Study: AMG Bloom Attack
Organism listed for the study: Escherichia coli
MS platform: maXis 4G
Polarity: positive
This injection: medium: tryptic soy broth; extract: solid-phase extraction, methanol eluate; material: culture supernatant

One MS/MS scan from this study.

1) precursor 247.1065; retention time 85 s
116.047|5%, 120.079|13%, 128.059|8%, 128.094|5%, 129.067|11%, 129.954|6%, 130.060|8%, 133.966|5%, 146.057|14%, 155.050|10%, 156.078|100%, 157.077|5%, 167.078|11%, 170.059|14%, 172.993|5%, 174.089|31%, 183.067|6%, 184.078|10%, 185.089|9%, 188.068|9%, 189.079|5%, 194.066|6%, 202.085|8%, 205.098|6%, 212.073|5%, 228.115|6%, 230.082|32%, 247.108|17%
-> Likely formula C13H14N2O3 ([M+H]+, ion C13H15N2O3+). This scan alone may not settle the call.
Assigned peaks: 120.079: C8H10N+ loss of C5H5NO3 | 155.050: C11H7O+ loss of C2H8N2O2 | 157.077: C10H9N2+ loss of C3H6O3 | 170.059: C11H8NO+ loss of C2H7NO2 | 174.089: C11H12NO+ loss of C2H3NO2 | 202.085: C12H12NO2+ loss of CH3NO | 205.098: C11H13N2O2+ loss of C2H2O | 230.082: C13H12NO3+ loss of NH3 | 247.108: C13H15N2O3+ (precursor)
Chance of each structure for C13H14N2O3 [M+H]+: O=C(O)C1Cc2c([nH]c3ccccc23)C(CO)N1 0.34 | 3-(3-acetylindol-3-yl)-2-aminopropanoic acid, CC(=O)C1(CC(N)C(=O)O)C=Nc2ccccc21 0.07 | 2-amino-5-(1H-indol-3-yl)-4-oxopentanoic acid, NC(CC(=O)Cc1c[nH]c2ccccc12)C(=O)O 0.06 | N-Acetyltryptophan, CC(=O)NC(Cc1c[nH]c2ccccc12)C(=O)O 0.05 | none of these 0.48
